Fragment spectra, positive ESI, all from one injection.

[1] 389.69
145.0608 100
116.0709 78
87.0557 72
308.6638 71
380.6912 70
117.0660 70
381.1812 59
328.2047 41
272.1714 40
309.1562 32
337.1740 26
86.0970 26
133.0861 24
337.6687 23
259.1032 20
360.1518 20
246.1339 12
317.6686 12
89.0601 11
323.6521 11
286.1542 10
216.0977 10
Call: Low-mass fragments fit 145.0608 C5H9N2O3+, 133.0861 C6H13O3+, 117.0660 C4H9N2O2+, 116.0709 C5H10NO2+, 89.0601 C4H9O2+, 87.0557 C3H7N2O+, 86.0970 C5H12N+. Elutes at 167 s.

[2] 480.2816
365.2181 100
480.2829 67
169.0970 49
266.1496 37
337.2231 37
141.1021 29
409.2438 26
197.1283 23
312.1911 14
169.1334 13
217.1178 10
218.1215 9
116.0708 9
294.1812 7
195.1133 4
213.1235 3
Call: Low-mass fragments fit 169.1334 C9H17N2O+, 169.0970 C8H13N2O2+, 141.1021 C7H13N2O+, 116.0708 C5H10NO2+. Elutes at 168 s.

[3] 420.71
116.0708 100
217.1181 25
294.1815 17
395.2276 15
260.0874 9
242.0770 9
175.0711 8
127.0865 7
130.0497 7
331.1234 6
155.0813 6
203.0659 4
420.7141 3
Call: Low-mass fragments fit 130.0497 C5H8NO3+, 127.0865 C6H11N2O+, 116.0708 C5H10NO2+. Elutes at 168 s.

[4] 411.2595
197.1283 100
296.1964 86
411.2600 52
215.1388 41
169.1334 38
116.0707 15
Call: Low-mass fragments fit 116.0707 C5H10NO2+. Elutes at 171 s.

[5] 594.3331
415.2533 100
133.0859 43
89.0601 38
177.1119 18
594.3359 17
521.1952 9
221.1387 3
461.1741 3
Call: Low-mass fragments fit 133.0859 C6H13O3+, 89.0601 C4H9O2+. Elutes at 171 s.

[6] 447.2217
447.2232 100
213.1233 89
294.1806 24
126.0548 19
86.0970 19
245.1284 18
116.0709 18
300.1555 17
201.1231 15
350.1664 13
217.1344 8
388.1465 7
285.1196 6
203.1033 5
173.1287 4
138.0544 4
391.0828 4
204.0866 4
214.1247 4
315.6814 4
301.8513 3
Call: Low-mass fragments fit 126.0548 C6H8NO2+, 116.0709 C5H10NO2+, 86.0970 C5H12N+. Elutes at 172 s.

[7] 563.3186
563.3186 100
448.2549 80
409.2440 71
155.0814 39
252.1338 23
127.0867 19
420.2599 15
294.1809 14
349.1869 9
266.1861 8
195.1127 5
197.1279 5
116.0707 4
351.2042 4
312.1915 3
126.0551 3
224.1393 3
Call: Low-mass fragments fit 155.0814 C7H11N2O2+, 127.0867 C6H11N2O+, 116.0707 C5H10NO2+. Elutes at 172 s.

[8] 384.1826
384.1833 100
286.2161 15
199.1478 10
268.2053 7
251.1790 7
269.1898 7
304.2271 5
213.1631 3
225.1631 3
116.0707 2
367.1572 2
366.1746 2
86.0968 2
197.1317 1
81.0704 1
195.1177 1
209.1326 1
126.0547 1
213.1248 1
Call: Low-mass fragments fit 116.0707 C5H10NO2+, 86.0968 C5H12N+, 81.0704 C6H9+. Elutes at 173 s.

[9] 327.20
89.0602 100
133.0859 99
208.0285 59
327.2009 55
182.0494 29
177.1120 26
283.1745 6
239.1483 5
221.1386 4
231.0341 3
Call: Low-mass fragments fit 133.0859 C6H13O3+, 89.0602 C4H9O2+. Elutes at 174 s.

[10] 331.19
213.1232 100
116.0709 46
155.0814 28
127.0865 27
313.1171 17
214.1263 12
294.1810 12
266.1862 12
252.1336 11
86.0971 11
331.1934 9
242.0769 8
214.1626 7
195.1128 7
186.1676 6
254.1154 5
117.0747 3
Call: Low-mass fragments fit 155.0814 C7H11N2O2+, 127.0865 C6H11N2O+, 116.0709 C5H10NO2+, 86.0971 C5H12N+. Elutes at 176 s.

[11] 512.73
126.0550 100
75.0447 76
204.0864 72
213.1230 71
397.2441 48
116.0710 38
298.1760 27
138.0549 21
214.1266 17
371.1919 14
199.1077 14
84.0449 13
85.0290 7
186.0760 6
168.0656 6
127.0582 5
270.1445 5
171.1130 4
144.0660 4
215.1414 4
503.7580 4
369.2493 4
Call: Low-mass fragments fit 168.0656 C8H10NO3+, 138.0549 C7H8NO2+, 126.0550 C6H8NO2+, 116.0710 C5H10NO2+, 85.0290 C4H5O2+, 84.0449 C4H6NO+, 75.0447 C3H7O2+. Elutes at 177 s.

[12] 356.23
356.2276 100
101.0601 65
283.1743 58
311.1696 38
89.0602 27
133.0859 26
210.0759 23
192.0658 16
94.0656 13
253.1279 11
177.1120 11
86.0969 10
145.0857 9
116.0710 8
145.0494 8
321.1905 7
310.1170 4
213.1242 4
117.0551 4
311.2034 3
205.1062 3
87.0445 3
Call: Low-mass fragments fit 133.0859 C6H13O3+, 117.0551 C5H9O3+, 116.0710 C5H10NO2+, 101.0601 C5H9O2+, 94.0656 C6H8N+, 89.0602 C4H9O2+, 86.0969 C5H12N+. Elutes at 178 s.

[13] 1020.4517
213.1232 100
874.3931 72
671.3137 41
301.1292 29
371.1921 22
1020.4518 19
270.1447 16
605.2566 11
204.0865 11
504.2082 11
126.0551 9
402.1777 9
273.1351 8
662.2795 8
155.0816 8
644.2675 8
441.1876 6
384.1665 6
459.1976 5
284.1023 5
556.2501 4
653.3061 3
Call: Low-mass fragments fit 155.0816 C7H11N2O2+, 126.0551 C6H8NO2+. Elutes at 178 s.

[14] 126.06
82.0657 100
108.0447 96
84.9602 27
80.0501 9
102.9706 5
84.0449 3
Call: No annotation. Elutes at 179 s.

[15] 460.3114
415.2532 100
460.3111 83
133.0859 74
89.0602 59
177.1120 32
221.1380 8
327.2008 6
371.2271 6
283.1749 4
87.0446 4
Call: Low-mass fragments fit 133.0859 C6H13O3+, 89.0602 C4H9O2+. Elutes at 180 s.

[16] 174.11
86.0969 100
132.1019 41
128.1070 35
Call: Low-mass fragments fit 132.1019 C6H14NO2+. Elutes at 182 s.

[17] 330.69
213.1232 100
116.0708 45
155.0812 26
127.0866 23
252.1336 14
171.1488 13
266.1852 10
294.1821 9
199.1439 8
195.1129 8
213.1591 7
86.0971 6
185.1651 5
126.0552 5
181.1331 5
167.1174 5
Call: Low-mass fragments fit 127.0866 C6H11N2O+, 126.0552 C6H8NO2+, 116.0708 C5H10NO2+, 86.0971 C5H12N+. Elutes at 184 s.

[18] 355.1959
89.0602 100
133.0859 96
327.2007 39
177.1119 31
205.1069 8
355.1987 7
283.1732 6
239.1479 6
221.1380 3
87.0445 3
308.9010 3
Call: Low-mass fragments fit 133.0859 C6H13O3+, 89.0602 C4H9O2+. Elutes at 187 s.

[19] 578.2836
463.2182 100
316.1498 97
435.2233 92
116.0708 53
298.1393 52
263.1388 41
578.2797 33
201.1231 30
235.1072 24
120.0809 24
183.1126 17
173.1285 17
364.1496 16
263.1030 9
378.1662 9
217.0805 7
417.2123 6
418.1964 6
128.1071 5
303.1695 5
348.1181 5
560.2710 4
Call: Low-mass fragments fit 173.1285 C8H17N2O2+, 120.0809 C8H10N+, 116.0708 C5H10NO2+. Elutes at 187 s.

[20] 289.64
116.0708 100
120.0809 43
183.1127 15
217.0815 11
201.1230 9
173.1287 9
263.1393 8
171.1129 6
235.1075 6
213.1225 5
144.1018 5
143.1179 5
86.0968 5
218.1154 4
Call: Unassigned. Elutes at 188 s.

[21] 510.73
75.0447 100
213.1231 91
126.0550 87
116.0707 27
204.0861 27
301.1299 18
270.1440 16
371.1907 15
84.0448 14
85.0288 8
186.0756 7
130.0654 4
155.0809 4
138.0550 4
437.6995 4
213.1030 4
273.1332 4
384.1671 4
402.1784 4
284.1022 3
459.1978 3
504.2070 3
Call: Low-mass fragments fit 126.0550 C6H8NO2+, 116.0707 C5H10NO2+, 85.0288 C4H5O2+, 84.0448 C4H6NO+, 75.0447 C3H7O2+. Elutes at 189 s.

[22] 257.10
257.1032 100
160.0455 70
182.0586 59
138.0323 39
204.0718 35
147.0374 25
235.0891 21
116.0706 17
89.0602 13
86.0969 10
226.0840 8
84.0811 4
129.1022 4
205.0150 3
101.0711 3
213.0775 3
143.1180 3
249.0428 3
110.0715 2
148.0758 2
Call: Low-mass fragments fit 116.0706 C5H10NO2+, 89.0602 C4H9O2+, 86.0969 C5H12N+, 84.0811 C5H10N+. Elutes at 190 s.

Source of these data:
Source: Homo sapiens
Mass spectrometer: Q Exactive
Material: feces
Method: Q Exactive
Data set: AMG SeedGrant
Repository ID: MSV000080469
